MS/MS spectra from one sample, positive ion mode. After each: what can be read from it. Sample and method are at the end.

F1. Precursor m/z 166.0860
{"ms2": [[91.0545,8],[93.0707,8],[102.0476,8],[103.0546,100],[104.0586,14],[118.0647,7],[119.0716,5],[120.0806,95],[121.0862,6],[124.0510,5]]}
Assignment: [M+H]+ of C9H11NO2; best candidate, uncertain: Phenylalanine, NC(Cc1ccccc1)C(=O)O. RT = 46 s.
Annotated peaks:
- m/z 120.0806 C8H10N+ (CH2O2 lost)
- m/z 118.0647 C8H8N+ (CH4O2 lost)
- m/z 103.0546 C8H7+ (CH5NO2 lost)
- m/z 93.0707 C7H9+ (C2H3NO2 lost)
- m/z 91.0545 C7H7+ (C2H5NO2 lost)
Structure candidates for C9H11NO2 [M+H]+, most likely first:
- Phenylalanine, NC(Cc1ccccc1)C(=O)O (0.67)
- other (0.33)

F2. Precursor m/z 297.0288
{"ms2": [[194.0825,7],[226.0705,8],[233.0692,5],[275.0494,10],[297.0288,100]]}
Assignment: Ion formula probably C13H10N2NaO3S+. RT = 179 s

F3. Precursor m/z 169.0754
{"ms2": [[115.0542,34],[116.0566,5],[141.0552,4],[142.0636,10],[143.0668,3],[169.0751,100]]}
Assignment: Likely 5-Carboline, c1ccc2c(c1)[nH]c1ccncc12 or a close isomer (C11H8N2, [M+H]+). Likely class: Indoles and derivatives. RT = 204 s.
Annotated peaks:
- m/z 169.0751 C11H9N2+ (precursor)
- m/z 142.0636 C10H8N+ (HCN lost)
- m/z 115.0542 C9H7+ (C2H2N2 lost)
Structure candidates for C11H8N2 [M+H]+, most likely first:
- Norharman, c1ccc2c(c1)[nH]c1cnccc12 (0.30)
- 5-Carboline, c1ccc2c(c1)[nH]c1ccncc12 (0.05)
- other (0.65)

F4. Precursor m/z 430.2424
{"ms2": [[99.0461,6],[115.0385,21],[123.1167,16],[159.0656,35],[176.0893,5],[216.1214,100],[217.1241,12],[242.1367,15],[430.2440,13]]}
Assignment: Likely COC(=O)CCC(=O)OCCN1C(C)(C)CC(OC(=O)CCC(=O)OC)CC1(C)C (C21H35NO8, [M+H]+). Likely class: Carboxylic acids and derivatives. RT = 241 s.
Annotated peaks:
- m/z 430.2440 C21H36NO8+ (precursor)
- m/z 242.1367 C12H20NO4+
- m/z 216.1214 C10H18NO4+
- m/z 159.0656 C7H11O4+ from *CCOC(=O)CCC(=O)OC
- m/z 123.1167 C9H15+
- m/z 115.0385 C5H7O3+ from *C(=O)CCC(=O)OC
Structure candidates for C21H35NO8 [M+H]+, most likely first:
- COC(=O)CCC(=O)OCCN1C(C)(C)CC(OC(=O)CCC(=O)OC)CC1(C)C (0.78)
- other (0.22)

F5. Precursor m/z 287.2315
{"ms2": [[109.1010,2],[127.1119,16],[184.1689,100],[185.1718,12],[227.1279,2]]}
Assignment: Likely carboxymethyl-dimethyl-[3-(octanoylamino)propyl]azanium, CCCCCCCC(=O)NCCC[N+](C)(C)CC(=O)[O-] (C15H30N2O3, [M+H]+). RT = 262 s.
Annotated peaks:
- m/z 184.1689 C11H22NO+ from *CCCNC(=O)CCCCCCC
- m/z 127.1119 C8H15O+ from *C(=O)CCCCCCC
Structure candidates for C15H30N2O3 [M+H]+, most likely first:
- carboxymethyl-dimethyl-[3-(octanoylamino)propyl]azanium, CCCCCCCC(=O)NCCC[N+](C)(C)CC(=O)[O-] (0.82)
- other (0.18)

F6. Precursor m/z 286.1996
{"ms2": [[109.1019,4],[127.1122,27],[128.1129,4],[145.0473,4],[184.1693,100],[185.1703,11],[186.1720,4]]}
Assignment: Ion formula probably C15H28NO4+. RT = 263 s.
Annotated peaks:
- m/z 184.1693 C11H22NO+
- m/z 127.1122 C8H15O+
- m/z 109.1019 C8H13+

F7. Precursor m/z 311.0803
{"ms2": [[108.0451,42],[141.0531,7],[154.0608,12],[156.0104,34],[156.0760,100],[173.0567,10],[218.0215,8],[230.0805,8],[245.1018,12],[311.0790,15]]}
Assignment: Likely Sulfadimethoxine, COc1cc(NS(=O)(=O)c2ccc(N)cc2)nc(OC)n1 (C12H14N4O4S, [M+H]+). Likely class: Benzene and substituted derivatives. RT = 279 s.
Annotated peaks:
- m/z 311.0790 C12H15N4O4S+ (precursor)
- m/z 245.1018 C12H13N4O2+ (H2O2S lost)
- m/z 173.0567 C6H9N2O4+
- m/z 156.0760 C6H10N3O2+ from *Nc1cc(OC)nc(OC)n1
- m/z 156.0104 C6H6NO2S+ from *S(=O)(=O)c1ccc(N)cc1
- m/z 154.0608 C6H8N3O2+ from *Nc1cc(OC)nc(OC)n1
- m/z 108.0451 C6H6NO+
Structure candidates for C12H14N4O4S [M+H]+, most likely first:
- Sulfadimethoxine, COc1cc(NS(=O)(=O)c2ccc(N)cc2)nc(OC)n1 (0.78)
- sulphamoprine, COc1cc(OC)nc(NS(=O)(=O)c2ccc(N)cc2)n1 (0.09)
- Sulfadoxine, COc1ncnc(NS(=O)(=O)c2ccc(N)cc2)c1OC (0.05)
- other (0.08)

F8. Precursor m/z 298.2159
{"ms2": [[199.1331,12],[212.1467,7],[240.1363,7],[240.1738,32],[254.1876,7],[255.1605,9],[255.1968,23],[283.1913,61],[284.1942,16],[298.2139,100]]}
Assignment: C20H28NO+; most likely C20H27NO as [M+H]+. No structure assigned. RT = 291 s.
Annotated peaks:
- m/z 298.2139 C20H28NO+ (precursor)
- m/z 254.1876 C18H24N+ (C2H4O lost)
- m/z 240.1738 C17H22N+ (C3H6O lost)
- m/z 240.1363 C16H18NO+ (C4H10 lost)
Structure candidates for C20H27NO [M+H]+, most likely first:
- CN(C)c1ccc2c(c1)CCC1C2CCC2(C)C(=O)CCC12 (0.06)
- Cc1cc(C=C2C(=O)C3(C)CCC2C3(C)C)ccc1N(C)C (0.05)
- other (0.89)

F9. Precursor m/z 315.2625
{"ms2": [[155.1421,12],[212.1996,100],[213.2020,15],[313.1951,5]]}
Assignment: [M+H]+ of C17H34N2O3; best candidate, uncertain: 2-[3-(decanoylamino)propyl-dimethylazaniumyl]acetate, CCCCCCCCCC(=O)NCCC[N+](C)(C)CC(=O)[O-]. RT = 320 s.
Annotated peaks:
- m/z 212.1996 C13H26NO+
- m/z 155.1421 C10H19O+
Structure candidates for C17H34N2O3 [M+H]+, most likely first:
- 2-[3-(decanoylamino)propyl-dimethylazaniumyl]acetate, CCCCCCCCCC(=O)NCCC[N+](C)(C)CC(=O)[O-] (0.54)
- other (0.46)

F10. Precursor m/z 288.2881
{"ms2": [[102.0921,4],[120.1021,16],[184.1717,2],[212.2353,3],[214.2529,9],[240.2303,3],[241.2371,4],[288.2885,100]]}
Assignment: Tentatively 2,3-dihydroxypropyl-dodecyl-dimethylazanium, CCCCCCCCCCCC[N+](C)(C)CC(O)CO or a related isomer (C17H38NO2, [M]+). RT = 371 s.
Annotated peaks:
- m/z 288.2885 C17H38NO2+ (precursor)
- m/z 240.2303 C15H30NO+ (C2H8O lost)
- m/z 214.2529 C14H32N+ (C3H6O2 lost)
- m/z 212.2353 C14H30N+ (C3H8O2 lost)
- m/z 120.1021 C5H14NO2+
- m/z 102.0921 C5H12NO+
Structure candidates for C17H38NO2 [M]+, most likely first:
- 2,3-dihydroxypropyl-dodecyl-dimethylazanium, CCCCCCCCCCCC[N+](C)(C)CC(O)CO (0.65)
- other (0.35)

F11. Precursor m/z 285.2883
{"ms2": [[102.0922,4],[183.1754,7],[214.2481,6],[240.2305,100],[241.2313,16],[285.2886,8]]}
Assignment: C17H37N2O+; most likely C17H36N2O as [M+H]+. No structure assigned. This scan alone may not settle the call. RT = 371 s.
Annotated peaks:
- m/z 285.2886 C17H37N2O+ (precursor)
- m/z 240.2305 C15H30NO+ (C2H7N lost)
- m/z 183.1754 C12H23O+
Structure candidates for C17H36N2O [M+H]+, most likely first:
- N-[3-(Dimethylamino)propyl]dodecanamide, CCCCCCCCCCCC(=O)NCCCN(C)C (0.25)
- N-[2-(dimethylamino)ethyl]tridecanamide, CCCCCCCCCCCCC(=O)NCCN(C)C (0.16)
- N-[3-(ethylamino)propyl]dodecanamide, CCCCCCCCCCCC(=O)NCCCNCC (0.07)
- other (0.52)

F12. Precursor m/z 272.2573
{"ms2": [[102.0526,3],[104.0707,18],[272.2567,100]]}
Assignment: Composition C16H34NO2+; not identified further. RT = 385 s.
Annotated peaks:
- m/z 272.2567 C16H34NO2+ (precursor)
- m/z 104.0707 C4H10NO2+
Structure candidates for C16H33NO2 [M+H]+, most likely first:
- 2-(Dodecyldimethylammonio)acetate, CCCCCCCCCCCC[N+](C)(C)CC(=O)[O-] (0.30)
- other (0.70)

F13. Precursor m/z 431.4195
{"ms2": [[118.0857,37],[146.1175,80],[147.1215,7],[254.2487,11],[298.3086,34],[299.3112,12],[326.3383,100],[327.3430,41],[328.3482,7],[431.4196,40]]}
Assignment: Likely CCCCCCCCCCCCCCCCN(CCO)CCCN(CCO)CCO or a close isomer (C25H54N2O3, [M+H]+). Likely class: Organonitrogen compounds. RT = 404 s.
Annotated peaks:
- m/z 431.4196 C25H55N2O3+ (precursor)
- m/z 326.3383 C21H44NO+
- m/z 298.3086 C19H40NO+
- m/z 146.1175 C7H16NO2+
- m/z 118.0857 C5H12NO2+
Structure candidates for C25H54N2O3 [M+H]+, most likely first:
- CCCCCCCCCCCCCCCCN(CCO)CCCN(CCO)CCO (0.72)
- other (0.28)

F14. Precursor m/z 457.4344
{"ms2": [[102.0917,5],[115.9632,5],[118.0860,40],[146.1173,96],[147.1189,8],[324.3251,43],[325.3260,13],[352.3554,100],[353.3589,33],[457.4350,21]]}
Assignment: Tentatively CCCCCCCCC=CCCCCCCCCN(CCO)CCCN(CCO)CCO or a related isomer (C27H56N2O3, [M+H]+). RT = 414 s.
Annotated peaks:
- m/z 457.4350 C27H57N2O3+ (precursor)
- m/z 352.3554 C23H46NO+
- m/z 324.3251 C21H42NO+
- m/z 146.1173 C7H16NO2+
- m/z 118.0860 C5H12NO2+
- m/z 102.0917 C5H12NO+
Structure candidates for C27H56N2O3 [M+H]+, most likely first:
- CCCCCCCCC=CCCCCCCCCN(CCO)CCCN(CCO)CCO (0.65)
- other (0.35)

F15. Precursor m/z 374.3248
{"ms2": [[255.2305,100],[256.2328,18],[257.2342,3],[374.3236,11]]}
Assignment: Tentatively bis(2-hydroxyethyl)-methyl-(2-tetradecanoyloxyethyl)azanium, CCCCCCCCCCCCCC(=O)OCC[N+](C)(CCO)CCO or a related isomer (C21H44NO4, [M]+). RT = 438 s.
Annotated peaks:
- m/z 374.3236 C21H44NO4+ (precursor)
- m/z 255.2305 C16H31O2+
Structure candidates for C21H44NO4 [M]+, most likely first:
- bis(2-hydroxyethyl)-methyl-(2-tetradecanoyloxyethyl)azanium, CCCCCCCCCCCCCC(=O)OCC[N+](C)(CCO)CCO (0.60)
- other (0.40)

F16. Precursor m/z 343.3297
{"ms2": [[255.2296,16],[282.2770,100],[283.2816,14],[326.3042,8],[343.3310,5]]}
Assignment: C20H43N2O2+; most likely C20H42N2O2 as [M+H]+. No structure assigned. RT = 448 s.
Annotated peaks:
- m/z 343.3310 C20H43N2O2+ (precursor)
- m/z 326.3042 C20H40NO2+ (NH3 lost)
- m/z 282.2770 C18H36NO+ (C2H7NO lost)
- m/z 255.2296 C16H31O2+ (C4H12N2 lost)
Structure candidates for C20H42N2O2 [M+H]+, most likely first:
- N-[2-(2-hydroxyethylamino)ethyl]hexadecanamide, CCCCCCCCCCCCCCCC(=O)NCCNCCO (0.30)
- CCCCCCCCCCCCCCCC(=O)N(CCN)CCO (in silico) (0.09)
- other (0.61)

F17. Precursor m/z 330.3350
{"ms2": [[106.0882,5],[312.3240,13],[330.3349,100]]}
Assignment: Composition C20H44NO2+; not identified further. RT = 463 s.
Annotated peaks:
- m/z 330.3349 C20H44NO2+ (precursor)
- m/z 312.3240 C20H42NO+ (H2O lost)

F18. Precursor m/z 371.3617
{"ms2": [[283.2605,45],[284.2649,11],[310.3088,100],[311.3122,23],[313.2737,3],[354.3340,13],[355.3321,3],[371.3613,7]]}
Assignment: C22H47N2O2+; most likely C22H46N2O2 as [M+H]+. No structure assigned. RT = 490 s.
Annotated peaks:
- m/z 371.3613 C22H47N2O2+ (precursor)
- m/z 354.3340 C22H44NO2+ (NH3 lost)
- m/z 310.3088 C20H40NO+ (C2H7NO lost)
- m/z 283.2605 C18H35O2+ (C4H12N2 lost)
Structure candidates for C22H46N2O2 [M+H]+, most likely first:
- N-[2-(2-hydroxyethylamino)ethyl]octadecanamide, CCCCCCCCCCCCCCCCCC(=O)NCCNCCO (0.30)
- N-(2-aminoethyl)-N-(2-hydroxyethyl)octadecanamide, CCCCCCCCCCCCCCCCCC(=O)N(CCN)CCO (0.03)
- other (0.67)

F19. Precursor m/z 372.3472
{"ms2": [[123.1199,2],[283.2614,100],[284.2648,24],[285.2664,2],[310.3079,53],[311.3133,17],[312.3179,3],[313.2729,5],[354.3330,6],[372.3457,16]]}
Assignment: C22H46NO3+; most likely C22H45NO3 as [M+H]+. No structure assigned. RT = 492 s.
Annotated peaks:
- m/z 372.3457 C22H46NO3+ (precursor)
- m/z 354.3330 C22H44NO2+ (H2O lost)
- m/z 313.2729 C19H37O3+ (C3H9N lost)
- m/z 310.3079 C20H40NO+ (C2H6O2 lost)
- m/z 283.2614 C18H35O2+ (C4H11NO lost)
Structure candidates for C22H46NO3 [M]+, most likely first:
- 2-hexadecanoyloxyethyl-(2-hydroxyethyl)-dimethylazanium, CCCCCCCCCCCCCCCC(=O)OCC[N+](C)(C)CCO (0.11)
- other (0.89)

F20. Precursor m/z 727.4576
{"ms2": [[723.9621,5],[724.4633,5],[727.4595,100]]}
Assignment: Composition C37H68NaO12+; not identified further. Another ion of the same compound would help confirm this. RT = 494 s

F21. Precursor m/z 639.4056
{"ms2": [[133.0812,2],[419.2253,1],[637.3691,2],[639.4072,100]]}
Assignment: Ion formula probably C33H60NaO10+. This scan alone may not settle the call. RT = 497 s

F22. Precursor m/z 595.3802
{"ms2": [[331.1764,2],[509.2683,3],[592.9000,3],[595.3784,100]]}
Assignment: Ion formula probably C33H55O9+. This scan alone may not settle the call. RT = 497 s.
Annotated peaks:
- m/z 595.3784 C33H55O9+ (precursor)
- m/z 509.2683 C27H41O9+ (C6H14 lost)
- m/z 331.1764 C16H27O7+
Structure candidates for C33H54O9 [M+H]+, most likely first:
- CC(C)CCC(O)C(C)C1C(OC2OC(CO)C(O)C(O)C2O)CC2C3CC=C4CC(O)CCC4(C)C3CC(=O)C21C (0.36)
- other (0.64)

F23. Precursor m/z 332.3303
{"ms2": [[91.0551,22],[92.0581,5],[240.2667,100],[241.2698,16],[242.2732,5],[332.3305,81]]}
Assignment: Tentatively dodecyl-[(4-ethylphenyl)methyl]-dimethylazanium, CCCCCCCCCCCC[N+](C)(C)Cc1ccc(CC)cc1 or a related isomer (C23H42N, [M]+). This scan alone may not settle the call. RT = 498 s.
Annotated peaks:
- m/z 332.3305 C23H42N+ (precursor)
- m/z 240.2667 C16H34N+ (C7H8 lost)
- m/z 91.0551 C7H7+
Structure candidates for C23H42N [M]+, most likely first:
- dodecyl-[(4-ethylphenyl)methyl]-dimethylazanium, CCCCCCCCCCCC[N+](C)(C)Cc1ccc(CC)cc1 (0.54)
- other (0.46)

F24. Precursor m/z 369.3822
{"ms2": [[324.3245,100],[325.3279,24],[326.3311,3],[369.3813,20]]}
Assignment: Likely Stearamidopropyl dimethylamine, CCCCCCCCCCCCCCCCCC(=O)NCCCN(C)C or a close isomer (C23H48N2O, [M+H]+). Likely class: Fatty Acyls. RT = 509 s.
Annotated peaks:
- m/z 369.3813 C23H49N2O+ (precursor)
- m/z 324.3245 C21H42NO+ (C2H7N lost)
Structure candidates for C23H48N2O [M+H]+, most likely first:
- Stearamidopropyl dimethylamine, CCCCCCCCCCCCCCCCCC(=O)NCCCN(C)C (0.80)
- other (0.20)

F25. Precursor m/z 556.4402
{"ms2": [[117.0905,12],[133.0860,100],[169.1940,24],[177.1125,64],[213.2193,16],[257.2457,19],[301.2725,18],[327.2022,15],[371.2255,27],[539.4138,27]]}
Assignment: Tentatively Octaethylene glycol monododecyl ether, CCCCCCCCCCCCOCCOCCOCCOCCOCCOCCOCCOCCO or a related isomer (C28H58O9, [M+NH4]+). Likely class: Organooxygen compounds. RT = 513 s.
Annotated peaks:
- m/z 539.4138 C28H59O9+ (NH3 lost)
- m/z 371.2255 C16H35O9+
- m/z 327.2022 C14H31O8+
- m/z 301.2725 C18H37O3+
- m/z 257.2457 C16H33O2+
- m/z 213.2193 C14H29O+
- m/z 169.1940 C12H25+
- m/z 133.0860 C6H13O3+
- m/z 117.0905 C6H13O2+
Structure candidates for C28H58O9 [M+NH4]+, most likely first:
- Octaethylene glycol monododecyl ether, CCCCCCCCCCCCOCCOCCOCCOCCOCCOCCOCCOCCO (0.60)
- other (0.40)

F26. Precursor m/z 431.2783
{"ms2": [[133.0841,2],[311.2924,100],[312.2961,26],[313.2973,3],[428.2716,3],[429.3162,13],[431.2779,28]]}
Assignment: Composition C26H39O5+; not identified further. This scan alone may not settle the call. RT = 529 s

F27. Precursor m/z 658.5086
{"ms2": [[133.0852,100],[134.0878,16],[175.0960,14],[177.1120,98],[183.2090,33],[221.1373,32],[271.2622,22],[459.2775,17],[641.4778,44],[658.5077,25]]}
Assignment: Tentatively C13-Alcohol-10-ethoxylate, CCCCCCCCCCCCCOCCOCCOCCOCCOCCOCCOCCOCCOCCOCCO or a related isomer (C33H68O11, [M+NH4]+). Likely class: Organooxygen compounds. RT = 536 s.
Annotated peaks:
- m/z 658.5077 C33H72NO11+ (precursor)
- m/z 641.4778 C33H69O11+ (NH3 lost)
- m/z 459.2775 C20H43O11+
- m/z 271.2622 C17H35O2+
- m/z 221.1373 C10H21O5+
- m/z 183.2090 C13H27+
- m/z 175.0960 C8H15O4+
- m/z 133.0852 C6H13O3+
Structure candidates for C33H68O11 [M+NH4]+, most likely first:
- C13-Alcohol-10-ethoxylate, CCCCCCCCCCCCCOCCOCCOCCOCCOCCOCCOCCOCCOCCOCCO (0.41)
- CC(C)CCCCCCCCCCOCCOCCOCCOCCOCCOCCOCCOCCOCCOCCO (0.04)
- other (0.55)

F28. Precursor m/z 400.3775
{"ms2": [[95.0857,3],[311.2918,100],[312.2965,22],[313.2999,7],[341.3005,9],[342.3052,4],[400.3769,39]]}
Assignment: Tentatively 2-hydroxyethyl-dimethyl-(2-octadecanoyloxyethyl)azanium, CCCCCCCCCCCCCCCCCC(=O)OCC[N+](C)(C)CCO or a related isomer (C24H50NO3, [M]+). RT = 540 s.
Annotated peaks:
- m/z 400.3769 C24H50NO3+ (precursor)
- m/z 311.2918 C20H39O2+ (C4H11NO lost)
Structure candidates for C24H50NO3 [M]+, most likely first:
- 2-hydroxyethyl-dimethyl-(2-octadecanoyloxyethyl)azanium, CCCCCCCCCCCCCCCCCC(=O)OCC[N+](C)(C)CCO (0.59)
- other (0.41)

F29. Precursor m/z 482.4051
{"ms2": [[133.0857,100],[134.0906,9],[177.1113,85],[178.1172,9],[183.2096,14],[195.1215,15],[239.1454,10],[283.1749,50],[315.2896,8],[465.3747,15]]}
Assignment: C25H56NO7+; most likely C25H52O7 as [M+NH4]+. No structure assigned. Likely class: Organooxygen compounds. RT = 544 s.
Annotated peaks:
- m/z 465.3747 C25H53O7+ (NH3 lost)
- m/z 283.1749 C12H27O7+
- m/z 195.1215 C8H19O5+
- m/z 183.2096 C13H27+
Structure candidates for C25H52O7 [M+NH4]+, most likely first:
- CCCCCCCCCCCCCOCCOCCOCCOCCOCCOCCO (0.24)
- CCCCCCCCCCCC(C)OCCOCCOCCOCCOCCOCCO (in silico) (0.08)
- other (0.68)

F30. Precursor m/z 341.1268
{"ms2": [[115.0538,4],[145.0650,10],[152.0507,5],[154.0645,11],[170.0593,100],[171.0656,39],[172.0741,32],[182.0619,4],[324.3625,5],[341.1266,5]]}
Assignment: Ion formula probably C22H17N2O2+. RT = 568 s.
Annotated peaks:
- m/z 341.1266 C22H17N2O2+ (precursor)
- m/z 182.0619 C12H8NO+
- m/z 172.0741 C11H10NO+
- m/z 170.0593 C11H8NO+
- m/z 154.0645 C11H8N+
- m/z 152.0507 C11H6N+
- m/z 145.0650 C10H9O+
- m/z 115.0538 C9H7+
Structure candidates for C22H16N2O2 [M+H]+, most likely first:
- Oc1ccc2ccccc2c1C=NN=Cc1c(O)ccc2ccccc12 (0.48)
- Oc1ccc(C=NN=Cc2ccc(O)c3ccccc23)c2ccccc12 (0.03)
- other (0.49)

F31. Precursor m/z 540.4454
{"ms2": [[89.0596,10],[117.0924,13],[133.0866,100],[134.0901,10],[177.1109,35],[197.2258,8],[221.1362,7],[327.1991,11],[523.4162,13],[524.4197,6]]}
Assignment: Tentatively CCCCCCCCCCCCCCOCCOCCOCCOCCOCCOCCOCCO or a related isomer (C28H58O8, [M+NH4]+). Likely class: Organooxygen compounds. RT = 570 s.
Annotated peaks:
- m/z 524.4197 C27H58NO8+ (CH4 lost)
- m/z 523.4162 C28H59O8+ (NH3 lost)
- m/z 327.1991 C14H31O8+
- m/z 197.2258 C14H29+
- m/z 117.0924 C6H13O2+
Structure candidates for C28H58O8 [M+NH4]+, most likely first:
- CCCCCCCCCCCCCCOCCOCCOCCOCCOCCOCCOCCO (0.52)
- other (0.48)

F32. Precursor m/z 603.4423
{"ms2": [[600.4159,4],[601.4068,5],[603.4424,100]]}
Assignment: Ion formula probably C31H64NaO9+. This scan alone may not settle the call. RT = 581 s

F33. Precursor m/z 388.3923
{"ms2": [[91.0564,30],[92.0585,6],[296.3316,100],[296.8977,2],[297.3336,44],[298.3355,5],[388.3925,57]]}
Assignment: [M]+ of C27H50N: N-Benzyldimethylstearyl ammonium, CCCCCCCCCCCCCCCCCC[N+](C)(C)Cc1ccccc1, or an isomer much like it. Likely class: Benzene and substituted derivatives. This scan alone may not settle the call. RT = 588 s.
Annotated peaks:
- m/z 388.3925 C27H50N+ (precursor)
- m/z 296.3316 C20H42N+ (C7H8 lost)
Structure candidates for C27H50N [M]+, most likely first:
- N-Benzyldimethylstearyl ammonium, CCCCCCCCCCCCCCCCCC[N+](C)(C)Cc1ccccc1 (0.91)
- other (0.09)

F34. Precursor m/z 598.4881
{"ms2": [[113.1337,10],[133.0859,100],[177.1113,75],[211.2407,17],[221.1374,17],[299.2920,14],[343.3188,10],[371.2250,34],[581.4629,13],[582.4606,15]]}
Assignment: Tentatively CCCCCCCCCCCCCCCOCCOCCOCCOCCOCCOCCOCCOCCO or a related isomer (C31H64O9, [M+NH4]+). Likely class: Organooxygen compounds. RT = 595 s.
Annotated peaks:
- m/z 582.4606 C30H64NO9+ (CH4 lost)
- m/z 581.4629 C31H65O9+ (NH3 lost)
- m/z 371.2250 C16H35O9+
- m/z 299.2920 C19H39O2+
- m/z 211.2407 C15H31+
- m/z 113.1337 C8H17+
Structure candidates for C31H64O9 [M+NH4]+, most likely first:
- CCCCCCCCCCCCCCCOCCOCCOCCOCCOCCOCCOCCOCCO (0.41)
- other (0.59)

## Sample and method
Study organism: Homo sapiens
Mass spectrometer: maXis
Health: no asthma
Material: child mattress dust
Title: Mattress Dust
Keywords: asthma
